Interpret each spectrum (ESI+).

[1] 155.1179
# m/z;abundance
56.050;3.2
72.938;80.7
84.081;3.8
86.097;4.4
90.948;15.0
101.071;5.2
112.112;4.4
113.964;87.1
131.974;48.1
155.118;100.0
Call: Small ions: 101.071 C4H9N2O+, 86.097 C5H12N+. Retention 9.8 min.

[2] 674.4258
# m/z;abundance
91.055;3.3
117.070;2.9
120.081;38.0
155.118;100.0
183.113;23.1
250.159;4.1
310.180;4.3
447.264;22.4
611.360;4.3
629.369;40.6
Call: Neutral losses: C2H7N to 629.369. Small ions: 120.081 C8H10N+. Retention 9.8 min.

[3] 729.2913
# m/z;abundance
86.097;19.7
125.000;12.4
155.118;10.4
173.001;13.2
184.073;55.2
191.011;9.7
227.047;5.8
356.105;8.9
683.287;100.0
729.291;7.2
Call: Neutral losses: CH2O2 to 683.287. Small ions: 86.097 C5H12N+. Retention 9.8 min.

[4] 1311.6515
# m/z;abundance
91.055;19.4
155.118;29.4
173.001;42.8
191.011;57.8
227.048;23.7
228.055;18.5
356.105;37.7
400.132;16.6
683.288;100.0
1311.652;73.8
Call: Small ions: 91.055 C7H7+. Retention 9.8 min.

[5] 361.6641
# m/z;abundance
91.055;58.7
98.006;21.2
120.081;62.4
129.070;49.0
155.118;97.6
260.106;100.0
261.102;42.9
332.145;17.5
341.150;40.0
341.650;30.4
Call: Small ions: 129.070 C10H9+, 120.081 C8H10N+, 91.055 C7H7+. Retention 9.9 min.

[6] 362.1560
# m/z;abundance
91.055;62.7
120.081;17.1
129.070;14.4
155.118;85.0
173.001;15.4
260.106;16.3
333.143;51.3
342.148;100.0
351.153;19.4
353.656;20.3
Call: Small ions: 129.070 C10H9+, 120.081 C8H10N+, 91.055 C7H7+. Retention 9.9 min.

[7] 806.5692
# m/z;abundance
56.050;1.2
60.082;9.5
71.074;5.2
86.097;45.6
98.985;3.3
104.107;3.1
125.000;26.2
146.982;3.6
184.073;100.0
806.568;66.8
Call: Small ions: 86.097 C5H12N+, 60.082 C3H10N+. Retention 10.5 min.

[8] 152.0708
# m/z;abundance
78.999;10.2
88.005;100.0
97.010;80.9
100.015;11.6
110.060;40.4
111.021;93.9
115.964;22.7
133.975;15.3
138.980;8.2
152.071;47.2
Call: Composition C8H10NO2+; not identified further. Some main peaks are unassigned, so the spectrum may be mixed. Retention 10.7 min.

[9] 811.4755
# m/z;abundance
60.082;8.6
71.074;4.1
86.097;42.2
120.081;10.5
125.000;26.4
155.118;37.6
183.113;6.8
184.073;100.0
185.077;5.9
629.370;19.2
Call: Small ions: 120.081 C8H10N+, 86.097 C5H12N+. Retention 10.8 min.

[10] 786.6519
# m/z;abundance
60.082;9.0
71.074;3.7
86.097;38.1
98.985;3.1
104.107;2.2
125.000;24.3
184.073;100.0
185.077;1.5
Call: Small ions: 86.097 C5H12N+, 60.082 C3H10N+. Retention 11.2 min.

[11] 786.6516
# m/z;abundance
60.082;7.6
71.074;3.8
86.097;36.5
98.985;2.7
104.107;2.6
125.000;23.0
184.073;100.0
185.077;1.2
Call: Small ions: 86.097 C5H12N+, 60.082 C3H10N+. Retention 12.7 min.

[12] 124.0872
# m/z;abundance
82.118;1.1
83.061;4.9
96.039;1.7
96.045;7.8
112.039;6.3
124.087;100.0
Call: Best ion formula, uncertain: C6H10N3+. The call may need more than this one scan. Retention 12.9 min.

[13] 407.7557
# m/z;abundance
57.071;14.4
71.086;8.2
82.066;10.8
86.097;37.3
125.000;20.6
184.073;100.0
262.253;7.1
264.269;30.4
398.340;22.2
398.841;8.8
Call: Small ions: 86.097 C5H12N+, 82.066 C5H8N+, 71.086 C5H11+. Retention 13.9 min.

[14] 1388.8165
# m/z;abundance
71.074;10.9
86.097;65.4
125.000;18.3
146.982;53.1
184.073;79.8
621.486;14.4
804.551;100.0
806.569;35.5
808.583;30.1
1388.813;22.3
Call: Small ions: 86.097 C5H12N+. Retention 15.0 min.

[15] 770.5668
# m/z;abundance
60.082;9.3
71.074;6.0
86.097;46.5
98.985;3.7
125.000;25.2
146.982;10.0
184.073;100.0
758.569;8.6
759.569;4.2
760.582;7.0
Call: Best ion formula, uncertain: C43H81NO8P+. Retention 15.4 min.
Annotated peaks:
m/z 184.073 C5H15NO4P+
m/z 125.000 C2H6O4P+
m/z 86.097 C5H12N+
m/z 60.082 C3H10N+

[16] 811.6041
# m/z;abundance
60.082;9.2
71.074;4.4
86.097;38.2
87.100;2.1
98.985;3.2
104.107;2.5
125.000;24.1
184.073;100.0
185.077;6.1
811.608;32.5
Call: Likely the lipid PC 38:4 (C46H84NO8P, [M+H]+). The selected precursor is its M+1 isotope peak. Retention 15.5 min.

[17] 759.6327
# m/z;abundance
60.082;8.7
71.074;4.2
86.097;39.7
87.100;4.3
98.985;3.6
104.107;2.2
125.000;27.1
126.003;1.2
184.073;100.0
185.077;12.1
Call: Small ions: 86.097 C5H12N+, 60.082 C3H10N+. Retention 15.6 min.

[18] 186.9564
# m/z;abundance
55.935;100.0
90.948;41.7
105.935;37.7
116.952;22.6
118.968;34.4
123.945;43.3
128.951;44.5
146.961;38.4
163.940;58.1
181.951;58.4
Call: Likely inorganic or metal-containing ion. Retention 15.7 min.

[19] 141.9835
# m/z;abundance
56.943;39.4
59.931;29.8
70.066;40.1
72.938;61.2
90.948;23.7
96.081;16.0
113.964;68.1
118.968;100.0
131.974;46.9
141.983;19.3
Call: Reads as chromium adduct ion (CrC2H6N2O2+). Retention 15.8 min.

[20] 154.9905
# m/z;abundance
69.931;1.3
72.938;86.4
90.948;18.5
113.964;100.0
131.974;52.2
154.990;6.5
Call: Likely inorganic or metal-containing ion. Retention 15.9 min.

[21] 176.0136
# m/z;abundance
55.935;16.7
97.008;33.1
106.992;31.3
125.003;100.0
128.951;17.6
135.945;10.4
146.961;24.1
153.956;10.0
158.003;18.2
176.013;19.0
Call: Neutral losses: H2O to 158.003. Retention 16.5 min.

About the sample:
Source: Homo sapiens
Study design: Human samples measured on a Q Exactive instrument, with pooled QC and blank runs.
Method: Q Exactive
Project: data grenoble-08-06-2020-blabla
Tags: chu
